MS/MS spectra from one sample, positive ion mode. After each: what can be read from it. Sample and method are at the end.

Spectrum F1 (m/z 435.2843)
67.0551 [11](C5H7+) 70.0660 [18](C4H8N+) 81.0707 [17](C6H9+) 88.0402 [25](C3H6NO2+) 99.0923 [25](C5H11N2+) 100.0765 [13](C5H10NO+) 128.0711 [100](C6H10NO2+) 145.0975 [48](C6H13N2O2+) 146.0818 [12](C6H12NO3+) 151.0755 [17](C9H11O2+) 163.0763 [13](C10H11O2+) 175.0765 [12](C11H11O2+) 245.1913 [23](C17H25O+ (loss of C7H14N2O4)) 255.1751 [12](C18H23O+ (loss of C6H16N2O4)) 273.1868 [12](C18H25O2+ (loss of C6H14N2O3)) 307.0723 [13] 330.2437 [37](C21H32NO2+ (loss of C3H7NO3)) 392.1510 [17]
ID: Ion formula probably C24H39N2O5+. Confidence 0.56. Eluted at 693 s.

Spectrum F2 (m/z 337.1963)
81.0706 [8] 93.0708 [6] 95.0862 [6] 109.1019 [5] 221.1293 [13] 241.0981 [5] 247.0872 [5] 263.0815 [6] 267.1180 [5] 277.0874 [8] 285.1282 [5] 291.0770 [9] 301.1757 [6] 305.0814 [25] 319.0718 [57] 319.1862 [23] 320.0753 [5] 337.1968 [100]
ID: Losses from the precursor: H2O to 319.1862, 2 H2O to 301.1757. By mass alone: 109.1019 C8H13+, 95.0862 C7H11+, 93.0708 C7H9+, 81.0706 C6H9+. Formula: undetermined. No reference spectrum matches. Eluted at 693 s.

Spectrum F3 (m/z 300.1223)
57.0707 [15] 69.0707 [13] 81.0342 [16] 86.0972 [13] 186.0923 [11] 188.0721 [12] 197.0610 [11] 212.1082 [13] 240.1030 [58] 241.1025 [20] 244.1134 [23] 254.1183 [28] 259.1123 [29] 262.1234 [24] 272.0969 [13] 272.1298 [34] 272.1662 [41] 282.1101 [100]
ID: Losses from the precursor: CO to 272.1298, CH2O2 to 254.1183, C2H4O2 to 240.1030. By mass alone: 86.0972 C5H12N+, 81.0342 C5H5O+, 69.0707 C5H9+, 57.0707 C4H9+. Formula: undetermined. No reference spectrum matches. Eluted at 693 s.

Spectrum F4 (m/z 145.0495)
53.0393 [2] 57.0343 [3] 62.9299 [9] 71.0133 [1] 71.0500 [19](C4H7O+ (loss of C2H2O3)) 81.0342 [6](C5H5O+ (loss of CH2O2 + H2O)) 84.9927 [1] 85.0288 [5](C4H5O2+ (loss of C2H4O2)) 99.0447 [83](C5H7O2+ (loss of CH2O2)) 99.1001 [1] 100.0480 [2] 101.0238 [3] 103.9563 [24] 121.9667 [100] 122.0198 [2] 127.0397 [23](C6H7O3+ (loss of H2O)) 131.9621 [7] 145.0503 [16](C6H9O4+ (precursor))
ID: The ion is C6H9O4+. Confidence 0.99. Eluted at 693 s.

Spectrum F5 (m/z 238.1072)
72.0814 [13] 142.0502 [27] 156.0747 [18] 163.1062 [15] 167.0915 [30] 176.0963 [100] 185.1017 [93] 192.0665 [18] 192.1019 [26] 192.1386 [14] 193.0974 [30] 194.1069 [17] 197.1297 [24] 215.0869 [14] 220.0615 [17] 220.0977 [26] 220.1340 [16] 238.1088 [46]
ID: Ion formula probably C12H16NO4+. Much of the strong signal is not assigned to this ion. Eluted at 693 s.

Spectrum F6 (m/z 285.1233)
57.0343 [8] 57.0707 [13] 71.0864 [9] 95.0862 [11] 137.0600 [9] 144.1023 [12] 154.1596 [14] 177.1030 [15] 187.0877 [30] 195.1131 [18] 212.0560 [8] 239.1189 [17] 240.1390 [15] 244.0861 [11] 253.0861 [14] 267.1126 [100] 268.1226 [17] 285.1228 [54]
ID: Losses from the precursor: CH2O2 to 239.1189. By mass alone: 144.1023 C7H14NO2+, 95.0862 C7H11+, 71.0864 C5H11+, 57.0707 C4H9+, 57.0343 C3H5O+. Formula: undetermined. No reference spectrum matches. Eluted at 693 s.

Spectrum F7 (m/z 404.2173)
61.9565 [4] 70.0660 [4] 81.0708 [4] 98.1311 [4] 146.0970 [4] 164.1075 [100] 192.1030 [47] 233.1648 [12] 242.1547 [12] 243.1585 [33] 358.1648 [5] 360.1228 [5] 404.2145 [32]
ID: By mass alone: 164.1075 C10H14NO+. Candidate ion formulas, none certain: C21H30N3O5+ 0.47. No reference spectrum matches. Eluted at 693 s.

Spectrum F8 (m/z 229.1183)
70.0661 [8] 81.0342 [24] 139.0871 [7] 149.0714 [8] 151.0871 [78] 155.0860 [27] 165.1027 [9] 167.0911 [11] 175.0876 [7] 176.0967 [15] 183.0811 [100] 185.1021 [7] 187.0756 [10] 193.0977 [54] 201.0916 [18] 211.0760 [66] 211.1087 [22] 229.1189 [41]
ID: The ion is C10H17N2O4+. A better scan would help confirm this. Eluted at 694 s.

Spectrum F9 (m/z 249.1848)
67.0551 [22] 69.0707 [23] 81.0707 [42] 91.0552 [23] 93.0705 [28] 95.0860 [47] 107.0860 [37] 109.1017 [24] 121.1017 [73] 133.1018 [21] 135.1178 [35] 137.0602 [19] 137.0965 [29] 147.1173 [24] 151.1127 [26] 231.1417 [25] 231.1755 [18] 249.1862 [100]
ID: Losses from the precursor: H2O to 231.1755. By mass alone: 151.1127 C10H15O+, 147.1173 C11H15+, 137.0965 C9H13O+, 135.1178 C10H15+, 133.1018 C10H13+, 121.1017 C9H13+, 109.1017 C8H13+, 107.0860 C8H11+, 95.0860 C7H11+, 93.0705 C7H9+, 91.0552 C7H7+, 81.0707 C6H9+, 69.0707 C5H9+, 67.0551 C5H7+. Formula: undetermined. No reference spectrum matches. Eluted at 694 s.

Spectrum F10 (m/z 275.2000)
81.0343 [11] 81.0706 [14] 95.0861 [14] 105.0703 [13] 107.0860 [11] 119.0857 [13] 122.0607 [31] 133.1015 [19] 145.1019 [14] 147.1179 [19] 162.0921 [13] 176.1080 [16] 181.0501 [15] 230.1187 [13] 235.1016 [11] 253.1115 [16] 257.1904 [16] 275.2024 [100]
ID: Losses from the precursor: H2O to 257.1904. By mass alone: 147.1179 C11H15+, 145.1019 C11H13+, 133.1015 C10H13+, 119.0857 C9H11+, 107.0860 C8H11+, 105.0703 C8H9+, 95.0861 C7H11+, 81.0706 C6H9+, 81.0343 C5H5O+. Formula: undetermined. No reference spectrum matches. Eluted at 694 s.

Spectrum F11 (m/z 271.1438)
105.0341 [80](C7H5O+ (loss of C9H14N2O)) 106.0375 [54] 120.0816 [15](C8H10N+ (loss of C8H9NO2)) 121.0847 [14] 151.0872 [24](C8H11N2O+ (loss of C8H8O)) 175.0868 [7](C10H11N2O+ (loss of C6H8O)) 188.1074 [13](C12H14NO+ (loss of C4H5NO)) 193.0974 [23](C10H13N2O2+ (loss of C6H6)) 214.0701 [9] 216.1038 [7](C13H14NO2+ (loss of C3H5N)) 225.0866 [7] 226.0875 [7](C14H12NO2+ (loss of C2H7N)) 226.1254 [16] 229.1346 [32](C14H17N2O+ (loss of C2H2O)) 243.1495 [35](C15H19N2O+ (loss of CO)) 244.0979 [7] 254.0821 [11] 271.1448 [100](C16H19N2O2+ (precursor))
ID: Ion formula probably C16H19N2O2+. Confidence 0.56. Eluted at 694 s.

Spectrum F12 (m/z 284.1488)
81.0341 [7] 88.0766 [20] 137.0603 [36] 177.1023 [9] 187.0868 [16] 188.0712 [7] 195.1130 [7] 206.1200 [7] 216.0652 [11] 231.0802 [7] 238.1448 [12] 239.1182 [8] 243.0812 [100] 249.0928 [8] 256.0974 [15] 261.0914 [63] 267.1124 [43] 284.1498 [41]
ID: Losses from the precursor: CH2O2 to 238.1448. By mass alone: 88.0766 C4H10NO+, 81.0341 C5H5O+. Formula: undetermined. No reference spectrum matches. Eluted at 694 s.

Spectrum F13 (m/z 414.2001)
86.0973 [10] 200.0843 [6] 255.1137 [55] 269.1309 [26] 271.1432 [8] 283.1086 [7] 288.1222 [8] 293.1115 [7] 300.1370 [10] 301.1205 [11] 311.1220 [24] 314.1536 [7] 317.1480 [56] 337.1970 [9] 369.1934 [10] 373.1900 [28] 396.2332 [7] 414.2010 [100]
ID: By mass alone: 86.0973 C5H12N+. Formula: undetermined. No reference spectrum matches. Eluted at 694 s.

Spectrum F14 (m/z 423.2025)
69.0707 [3] 70.0659 [4](C4H8N+) 81.0339 [4](C5H5O+) 149.0604 [3] 164.8330 [3] 204.0913 [3] 209.0723 [4] 216.1025 [3] 227.0828 [13](C13H11N2O2+ (loss of C10H16N2O2)) 230.1183 [6](C14H16NO2+ (loss of C9H11N3O2)) 235.2635 [3] 267.0671 [4] 280.1454 [100](C17H18N3O+ (loss of C6H9NO3)) 306.1481 [20](C18H18N4O+•) 308.1416 [5](C18H18N3O2+ (loss of C5H9NO2)) 313.1583 [4] 333.2038 [6] 363.2484 [3]
ID: [M+H]+ of C23H26N4O4; probably Cc1nc(C(=O)NC(C(=O)N2CCCC2C(=O)O)C(C)C)cc2c1[nH]c1ccccc12 or a near isomer. Likely class: Harmala alkaloids. Confidence 0.73. Eluted at 694 s.
Chance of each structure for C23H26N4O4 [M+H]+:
- Cc1nc(C(=O)NC(C(=O)N2CCCC2C(=O)O)C(C)C)cc2c1[nH]c1ccccc12 (73%)
- something else (27%)

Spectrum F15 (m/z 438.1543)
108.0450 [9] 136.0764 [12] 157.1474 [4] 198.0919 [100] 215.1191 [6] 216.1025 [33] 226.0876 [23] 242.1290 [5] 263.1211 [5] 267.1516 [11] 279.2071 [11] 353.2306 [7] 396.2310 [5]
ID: By mass alone: 136.0764 C8H10NO+, 108.0450 C6H6NO+. Formula: undetermined. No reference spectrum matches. Eluted at 695 s.

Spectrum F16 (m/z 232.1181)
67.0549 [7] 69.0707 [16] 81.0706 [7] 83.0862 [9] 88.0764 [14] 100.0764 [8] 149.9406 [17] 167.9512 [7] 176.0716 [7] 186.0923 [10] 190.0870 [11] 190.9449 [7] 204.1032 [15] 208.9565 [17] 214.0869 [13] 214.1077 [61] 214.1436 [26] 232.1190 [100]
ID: Ion formula probably C10H18NO5+. Eluted at 695 s.

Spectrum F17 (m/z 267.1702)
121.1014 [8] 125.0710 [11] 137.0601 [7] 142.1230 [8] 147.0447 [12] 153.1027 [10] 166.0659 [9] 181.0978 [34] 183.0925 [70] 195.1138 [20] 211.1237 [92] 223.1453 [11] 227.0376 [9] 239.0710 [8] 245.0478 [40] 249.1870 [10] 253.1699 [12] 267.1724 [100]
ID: Ion formula probably C14H23N2O3+. Eluted at 695 s.

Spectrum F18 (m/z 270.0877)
105.0342 [100](C7H5O+ (loss of C7H7N3O2)) 106.0375 [3] 120.0814 [23] 151.0868 [1] 182.0971 [22](C13H12N+ (loss of CN2O3)) 184.1000 [6] 185.0726 [6](C11H9N2O+ (loss of C3H3NO2)) 185.1039 [11] 186.1116 [5] 210.0922 [10] 213.0667 [11](C12H9N2O2+ (loss of C2H3NO)) 224.0822 [12](C13H10N3O+ (loss of CH2O2)) 224.1078 [6] 229.1351 [3] 242.1178 [19] 242.1537 [7] 243.1204 [2] 243.1507 [1]
ID: Ion formula probably C14H12N3O3+. Confidence 0.62. Eluted at 695 s.

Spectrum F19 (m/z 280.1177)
86.0972 [100](C5H12N+ (loss of C9H6O5)) 87.1002 [1] 121.0652 [4](C8H9O+ (loss of C6H9NO4)) 132.1024 [20](C6H14NO2+ (loss of C8H4O3)) 135.0446 [15](C8H7O2+ (loss of C6H11NO3)) 199.0868 [2] 209.0708 [1] 227.0826 [6] 234.1497 [22] 262.1411 [1]
ID: Ion formula probably C14H18NO5+. Confidence 0.69. Eluted at 695 s.

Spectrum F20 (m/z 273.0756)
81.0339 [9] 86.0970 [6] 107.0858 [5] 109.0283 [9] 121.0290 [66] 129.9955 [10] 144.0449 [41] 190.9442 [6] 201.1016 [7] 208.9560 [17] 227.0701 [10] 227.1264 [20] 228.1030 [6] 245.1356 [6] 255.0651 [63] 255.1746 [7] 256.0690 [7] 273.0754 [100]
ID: Likely formula C15H12O5 ([M+H]+, ion C15H13O5+). Eluted at 696 s.

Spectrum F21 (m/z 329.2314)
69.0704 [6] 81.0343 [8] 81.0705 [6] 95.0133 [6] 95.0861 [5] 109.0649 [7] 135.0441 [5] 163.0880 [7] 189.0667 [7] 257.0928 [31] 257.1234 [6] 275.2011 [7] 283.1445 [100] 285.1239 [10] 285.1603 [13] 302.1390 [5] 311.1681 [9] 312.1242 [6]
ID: Ion formula probably C18H33O5+. A better scan would help confirm this. Eluted at 696 s.

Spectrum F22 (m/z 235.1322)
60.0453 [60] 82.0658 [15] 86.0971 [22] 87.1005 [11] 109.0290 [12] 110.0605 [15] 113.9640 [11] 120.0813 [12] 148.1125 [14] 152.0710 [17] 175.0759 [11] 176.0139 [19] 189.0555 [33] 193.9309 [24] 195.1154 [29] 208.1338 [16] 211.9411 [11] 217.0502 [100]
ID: By mass alone: 109.0290 C6H5O2+, 86.0971 C5H12N+, 82.0658 C5H8N+, 60.0453 C2H6NO+. Formula: undetermined. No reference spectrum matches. Eluted at 696 s.

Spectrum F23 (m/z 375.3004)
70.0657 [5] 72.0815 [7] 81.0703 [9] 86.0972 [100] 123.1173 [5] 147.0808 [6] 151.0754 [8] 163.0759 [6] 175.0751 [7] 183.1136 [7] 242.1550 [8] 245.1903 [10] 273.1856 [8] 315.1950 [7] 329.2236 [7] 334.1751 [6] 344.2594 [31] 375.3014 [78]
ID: Losses from the precursor: CH5N to 344.2594. Candidate ion formulas, none certain: C23H39N2O2+ 0.68. The first would be C23H38N2O2 as [M+H]+. Assuming C23H39N2O2+: fragment formulas: 344.2594 C22H34NO2+, 273.1856 C18H25O2+, 245.1903 C17H25O+, 183.1136 C9H15N2O2+, 163.0759 C10H11O2+, 151.0754 C9H11O2+, 147.0808 C10H11O+, 123.1173 C9H15+, 86.0972 C5H12N+, 81.0703 C6H9+, 72.0815 C4H10N+, 70.0657 C4H8N+. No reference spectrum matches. Eluted at 696 s.

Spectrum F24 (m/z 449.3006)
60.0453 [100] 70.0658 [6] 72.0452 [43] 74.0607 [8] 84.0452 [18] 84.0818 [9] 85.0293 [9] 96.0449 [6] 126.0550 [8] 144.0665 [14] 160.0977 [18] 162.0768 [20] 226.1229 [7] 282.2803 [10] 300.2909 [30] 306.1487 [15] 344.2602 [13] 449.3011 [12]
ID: Candidate ion formulas, none certain: C25H41N2O5+ 0.79. Assuming C25H41N2O5+: fragment formulas: 344.2602 C22H34NO2+, 282.2803 C18H36NO+, 226.1229 C15H16NO+, 162.0768 C6H12NO4+, 160.0977 C7H14NO3+, 144.0665 C6H10NO3+, 126.0550 C6H8NO2+, 96.0449 C5H6NO+, 85.0293 C4H5O2+, 84.0818 C5H10N+, 84.0452 C4H6NO+, 74.0607 C3H8NO+, 72.0452 C3H6NO+, 70.0658 C4H8N+, 60.0453 C2H6NO+. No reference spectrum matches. Eluted at 696 s.

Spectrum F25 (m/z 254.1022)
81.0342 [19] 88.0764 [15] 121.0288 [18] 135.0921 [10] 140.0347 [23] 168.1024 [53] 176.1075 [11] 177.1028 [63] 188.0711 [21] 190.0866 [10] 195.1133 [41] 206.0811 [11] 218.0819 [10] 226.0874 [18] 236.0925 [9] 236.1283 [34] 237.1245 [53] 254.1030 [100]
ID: Ion formula probably C12H16NO5+. This ion alone may not settle the call. Eluted at 696 s.

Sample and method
Source given for the study: cereal vinegar sediment (food)
Instrument: Q Exactive HF-X
Preparation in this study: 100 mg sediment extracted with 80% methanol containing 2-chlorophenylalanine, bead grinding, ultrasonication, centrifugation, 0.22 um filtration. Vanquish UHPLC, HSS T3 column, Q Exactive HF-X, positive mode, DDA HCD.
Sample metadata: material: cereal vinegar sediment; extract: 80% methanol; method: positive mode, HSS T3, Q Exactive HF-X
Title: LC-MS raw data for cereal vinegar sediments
Keywords: cereal vinegar sediment, LC-MS
